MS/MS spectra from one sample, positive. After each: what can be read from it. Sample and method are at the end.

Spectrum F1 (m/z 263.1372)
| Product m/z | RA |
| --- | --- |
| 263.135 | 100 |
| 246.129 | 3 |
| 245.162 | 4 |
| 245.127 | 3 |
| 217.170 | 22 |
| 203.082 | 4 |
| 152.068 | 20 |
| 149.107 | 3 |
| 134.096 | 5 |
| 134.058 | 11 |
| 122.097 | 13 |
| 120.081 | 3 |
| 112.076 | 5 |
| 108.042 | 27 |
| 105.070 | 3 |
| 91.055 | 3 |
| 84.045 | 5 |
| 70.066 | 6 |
Precursor loses H2O to 245.127. Small ions: 149.107 C9H13N2+, 134.096 C9H12N+, 122.097 C8H12N+, 120.081 C8H10N+, 112.076 C6H10NO+, 105.070 C8H9+, 91.055 C7H7+, 84.045 C4H6NO+. Commonly read as 84.045 (glutamate or glutamine fragment), though other structures fit. Elutes at 517 s.

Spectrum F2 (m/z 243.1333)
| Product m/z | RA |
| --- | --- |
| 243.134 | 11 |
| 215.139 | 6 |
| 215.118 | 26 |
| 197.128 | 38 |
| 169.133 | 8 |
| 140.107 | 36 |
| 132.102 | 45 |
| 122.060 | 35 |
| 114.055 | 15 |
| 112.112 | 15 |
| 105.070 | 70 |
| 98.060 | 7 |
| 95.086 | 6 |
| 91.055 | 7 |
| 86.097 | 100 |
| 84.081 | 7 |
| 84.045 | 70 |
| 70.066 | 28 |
Tentative composition C11H19N2O4+. A better scan would help confirm this. Elutes at 518 s.
Assigned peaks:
  70.066 C4H8N+
  84.045 C4H6NO+
  84.081 C5H10N+
  86.097 C5H12N+
  91.055 C7H7+
  95.086 C7H11+
  98.060 C5H8NO+
  105.070 C8H9+
  112.112 C7H14N+
  114.055 C5H8NO2+
  122.060 C7H8NO+
  132.102 C6H14NO2+
  140.107 C8H14NO+
  169.133 C9H17N2O+ loss of C2H2O3
  197.128 C10H17N2O2+ loss of CH2O2
  215.139 C10H19N2O3+ loss of CO
  243.134 C11H19N2O4+ (precursor)

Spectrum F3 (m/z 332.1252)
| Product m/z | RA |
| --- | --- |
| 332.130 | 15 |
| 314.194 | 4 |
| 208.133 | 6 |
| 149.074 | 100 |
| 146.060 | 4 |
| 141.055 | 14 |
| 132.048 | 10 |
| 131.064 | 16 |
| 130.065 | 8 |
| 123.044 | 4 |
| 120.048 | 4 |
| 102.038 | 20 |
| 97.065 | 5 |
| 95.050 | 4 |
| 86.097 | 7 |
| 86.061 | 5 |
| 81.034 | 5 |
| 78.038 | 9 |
Small ions: 141.055 C7H9O3+, 130.065 C9H8N+, 86.097 C5H12N+, 86.061 C4H8NO+, 81.034 C5H5O+. Elutes at 519 s.

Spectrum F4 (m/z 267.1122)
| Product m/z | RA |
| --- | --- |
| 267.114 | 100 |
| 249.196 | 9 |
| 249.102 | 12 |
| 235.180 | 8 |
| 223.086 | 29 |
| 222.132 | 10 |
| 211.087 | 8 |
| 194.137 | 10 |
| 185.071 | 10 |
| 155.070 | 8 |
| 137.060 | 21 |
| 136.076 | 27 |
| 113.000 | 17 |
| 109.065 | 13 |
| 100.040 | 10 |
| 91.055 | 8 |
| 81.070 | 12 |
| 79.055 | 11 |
Tentative composition C16H15N2O2+. Another ion of the same compound would help confirm this. Elutes at 519 s.
Assigned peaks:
  79.055 C6H7+
  81.070 C6H9+
  91.055 C7H7+
  100.040 C4H6NO2+
  109.065 C7H9O+
  136.076 C8H10NO+
  137.060 C8H9O2+
  185.071 C11H9N2O+ loss of C5H6O
  211.087 C13H11N2O+ loss of C3H4O
  223.086 C14H11N2O+ loss of C2H4O
  249.102 C16H13N2O+ loss of H2O
  267.114 C16H15N2O2+ (precursor)

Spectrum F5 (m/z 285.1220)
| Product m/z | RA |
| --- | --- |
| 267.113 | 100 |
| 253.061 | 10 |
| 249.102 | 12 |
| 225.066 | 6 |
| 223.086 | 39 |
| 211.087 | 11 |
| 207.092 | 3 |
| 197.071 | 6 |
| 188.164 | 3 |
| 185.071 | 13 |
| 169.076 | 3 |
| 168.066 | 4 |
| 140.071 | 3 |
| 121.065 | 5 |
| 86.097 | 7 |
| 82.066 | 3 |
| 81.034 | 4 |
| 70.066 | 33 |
Likely formula C16H16N2O3 ([M+H]+, ion C16H17N2O3+). Elutes at 520 s.
Assigned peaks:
  70.066 C4H8N+
  81.034 C5H5O+
  121.065 C8H9O+
  185.071 C11H9N2O+
  197.071 C12H9N2O+ loss of C4H8O2
  211.087 C13H11N2O+ loss of C3H6O2
  223.086 C14H11N2O+ loss of C2H6O2
  225.066 C13H9N2O2+ loss of C3H8O
  249.102 C16H13N2O+ loss of 2 H2O
  267.113 C16H15N2O2+ loss of H2O
Chance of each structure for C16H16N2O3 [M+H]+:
  Fusarindole D, O=C(CCC(O)CO)c1nccc2c1[nH]c1ccccc12, p=0.30
  Fusarindole E, O=C(c1nccc2c1[nH]c1ccccc12)C(O)CCCO, p=0.09
  not listed, p=0.61

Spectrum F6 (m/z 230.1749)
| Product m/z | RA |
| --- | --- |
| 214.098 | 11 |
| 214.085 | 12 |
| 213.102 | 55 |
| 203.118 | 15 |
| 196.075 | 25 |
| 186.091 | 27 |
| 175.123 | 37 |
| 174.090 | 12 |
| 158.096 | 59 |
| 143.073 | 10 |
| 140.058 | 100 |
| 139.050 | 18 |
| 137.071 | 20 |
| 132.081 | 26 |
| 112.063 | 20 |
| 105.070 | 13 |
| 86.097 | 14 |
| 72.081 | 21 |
Small ions: 86.097 C5H12N+, 72.081 C4H10N+. Elutes at 521 s.

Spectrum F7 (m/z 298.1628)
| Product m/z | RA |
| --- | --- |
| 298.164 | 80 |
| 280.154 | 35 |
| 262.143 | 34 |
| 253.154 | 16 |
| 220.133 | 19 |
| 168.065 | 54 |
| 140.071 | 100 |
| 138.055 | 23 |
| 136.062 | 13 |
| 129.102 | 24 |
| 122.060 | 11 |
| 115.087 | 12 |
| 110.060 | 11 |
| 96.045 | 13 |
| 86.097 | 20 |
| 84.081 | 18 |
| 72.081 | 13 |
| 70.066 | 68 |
Precursor loses H2O to 280.154. Small ions: 136.062 C5H6N5+, 129.102 C6H13N2O+, 115.087 C5H11N2O+, 96.045 C5H6NO+, 86.097 C5H12N+, 84.081 C5H10N+. Commonly read as 86.097 (leucine or isoleucine immonium), 84.081 (lysine or pipecolate immonium), though other structures fit. Elutes at 522 s.

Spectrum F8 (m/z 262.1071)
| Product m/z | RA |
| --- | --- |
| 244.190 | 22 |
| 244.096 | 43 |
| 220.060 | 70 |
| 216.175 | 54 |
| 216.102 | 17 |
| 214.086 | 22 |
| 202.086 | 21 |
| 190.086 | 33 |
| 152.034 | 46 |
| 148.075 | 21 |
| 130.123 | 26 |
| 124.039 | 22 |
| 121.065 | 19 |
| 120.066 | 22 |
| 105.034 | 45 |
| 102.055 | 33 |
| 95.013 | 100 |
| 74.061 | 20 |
Precursor loses C3H6 to 220.060, CH2O2 to 216.102, C2H4O2 to 202.086. Small ions: 148.075 C9H10NO+, 124.039 C6H6NO2+, 121.065 C8H9O+, 120.066 C4H10NO3+, 102.055 C4H8NO2+, 95.013 C5H3O2+. Elutes at 523 s.

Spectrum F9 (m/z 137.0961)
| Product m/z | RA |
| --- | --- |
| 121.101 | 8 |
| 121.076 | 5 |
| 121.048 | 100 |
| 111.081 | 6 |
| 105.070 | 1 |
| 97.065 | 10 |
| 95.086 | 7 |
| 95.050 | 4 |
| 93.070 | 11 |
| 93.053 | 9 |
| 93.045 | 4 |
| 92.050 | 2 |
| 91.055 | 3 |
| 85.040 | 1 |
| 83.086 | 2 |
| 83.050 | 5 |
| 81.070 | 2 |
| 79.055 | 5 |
The ion is C9H13O+. Some main peaks are unassigned, so the spectrum may be mixed. Elutes at 523 s.

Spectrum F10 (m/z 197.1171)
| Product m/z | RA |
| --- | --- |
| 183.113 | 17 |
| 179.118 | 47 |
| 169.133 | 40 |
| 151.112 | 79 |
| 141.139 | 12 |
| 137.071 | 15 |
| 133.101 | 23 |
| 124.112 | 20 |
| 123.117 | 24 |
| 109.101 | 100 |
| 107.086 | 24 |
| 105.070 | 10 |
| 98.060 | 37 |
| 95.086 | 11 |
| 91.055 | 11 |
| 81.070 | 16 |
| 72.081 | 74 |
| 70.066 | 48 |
Precursor loses CH2O2 to 151.112, CH2O2 + H2O to 133.101, C2H2O3 to 123.117. Small ions: 151.112 C10H15O+, 137.071 C7H9N2O+, 133.101 C10H13+, 124.112 C8H14N+, 123.117 C9H15+, 109.101 C8H13+, 107.086 C8H11+, 105.070 C8H9+, 95.086 C7H11+, 91.055 C7H7+, 81.070 C6H9+. Elutes at 524 s.

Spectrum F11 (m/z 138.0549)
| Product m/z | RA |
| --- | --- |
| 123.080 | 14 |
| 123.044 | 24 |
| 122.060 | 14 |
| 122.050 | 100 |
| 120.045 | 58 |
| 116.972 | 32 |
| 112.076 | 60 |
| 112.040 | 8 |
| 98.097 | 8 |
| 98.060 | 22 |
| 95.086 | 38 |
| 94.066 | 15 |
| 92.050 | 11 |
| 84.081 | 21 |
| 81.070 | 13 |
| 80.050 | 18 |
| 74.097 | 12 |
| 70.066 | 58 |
The ion is C7H8NO2+. Some main peaks are unassigned, so the spectrum may be mixed. Elutes at 524 s.

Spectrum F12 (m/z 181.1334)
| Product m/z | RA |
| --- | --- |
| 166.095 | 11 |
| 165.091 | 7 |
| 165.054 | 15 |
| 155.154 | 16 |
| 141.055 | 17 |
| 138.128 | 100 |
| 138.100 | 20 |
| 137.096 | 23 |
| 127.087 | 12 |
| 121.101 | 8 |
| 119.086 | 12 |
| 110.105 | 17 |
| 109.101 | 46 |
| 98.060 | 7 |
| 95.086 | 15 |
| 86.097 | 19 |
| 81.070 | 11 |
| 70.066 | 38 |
Tentative composition C10H17N2O+. Elutes at 524 s.
Assigned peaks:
  70.066 C4H8N+
  81.070 C6H9+
  86.097 C5H12N+ loss of C5H5NO
  95.086 C7H11+ loss of C3H6N2O
  98.060 C5H8NO+ loss of C5H9N
  109.101 C8H13+ loss of C2H4N2O
  119.086 C9H11+ loss of CH6N2O
  121.101 C9H13+ loss of CH4N2O
  127.087 C6H11N2O+ loss of C4H6
  137.096 C9H13O+ loss of CH4N2
  138.128 C9H16N+ loss of HNCO

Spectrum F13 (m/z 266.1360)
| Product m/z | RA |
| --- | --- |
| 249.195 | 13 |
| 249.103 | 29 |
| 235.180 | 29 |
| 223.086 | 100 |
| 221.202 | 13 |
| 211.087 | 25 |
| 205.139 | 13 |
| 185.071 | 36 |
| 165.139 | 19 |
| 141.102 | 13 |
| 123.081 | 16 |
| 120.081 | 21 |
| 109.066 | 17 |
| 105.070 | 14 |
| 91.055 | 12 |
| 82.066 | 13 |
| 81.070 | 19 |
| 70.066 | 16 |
Small ions: 141.102 C7H13N2O+, 82.066 C5H8N+, 81.070 C6H9+. Elutes at 524 s.

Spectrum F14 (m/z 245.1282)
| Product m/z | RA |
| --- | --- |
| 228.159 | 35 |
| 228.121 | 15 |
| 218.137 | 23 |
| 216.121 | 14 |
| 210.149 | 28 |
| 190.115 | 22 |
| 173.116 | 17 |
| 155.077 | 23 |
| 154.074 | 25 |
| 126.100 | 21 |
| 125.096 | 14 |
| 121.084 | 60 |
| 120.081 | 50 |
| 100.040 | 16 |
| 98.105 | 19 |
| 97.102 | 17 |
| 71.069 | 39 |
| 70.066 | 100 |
[M+H]+ of C14H16N2O2; a weak lead is cyclo(L-Phe-D-Pro), O=C1NC(Cc2ccccc2)C(=O)N2CCCC12 or something close to it. Some main peaks are unassigned, so the spectrum may be mixed. Elutes at 525 s.

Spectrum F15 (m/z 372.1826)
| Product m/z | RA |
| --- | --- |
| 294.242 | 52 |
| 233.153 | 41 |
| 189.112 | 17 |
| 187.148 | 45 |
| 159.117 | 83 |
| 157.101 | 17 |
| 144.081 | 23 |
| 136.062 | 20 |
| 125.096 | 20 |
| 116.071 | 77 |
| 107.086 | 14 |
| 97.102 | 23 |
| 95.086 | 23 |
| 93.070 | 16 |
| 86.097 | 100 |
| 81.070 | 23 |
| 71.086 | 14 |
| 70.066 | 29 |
Ranked ion formulas (unconfirmed): C18H30NO5S+ (score 0.71, explains 81%). Top candidate: [M+H]+ of C18H29NO5S. Under C18H30NO5S+: fragment formulas: 233.153 C15H21O2+, 189.112 C9H17O4+, 187.148 C14H19+, 159.117 C12H15+, 157.101 C12H13+, 144.081 C10H10N+, 125.096 C8H13O+, 116.071 C5H10NO2+, 107.086 C8H11+, 97.102 C7H13+, 95.086 C7H11+, 93.070 C7H9+, 86.097 C5H12N+, 81.070 C6H9+, 71.086 C5H11+, 70.066 C4H8N+. Elutes at 526 s.

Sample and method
Acquired on: Q Exactive
Study design: Streptomyces sp. 11-1-2, a potato scab pathogen, was cultured on two nutrient-rich agar media to profile its specialized metabolites, including the phytotoxins nigericin and geldanamycin. Extracts from strain cultures were compared with medium-only controls.
Preparation in this study: Agar plate cultures extracted with ethyl acetate, dried, redissolved in methanol; Vanquish UHPLC, C18 column, water/acetonitrile with formic acid gradient, Q Exactive Orbitrap, mixed polarity mode.
Run type: medium control
Medium: modified maltose-yeast extract-malt extract agar
Title: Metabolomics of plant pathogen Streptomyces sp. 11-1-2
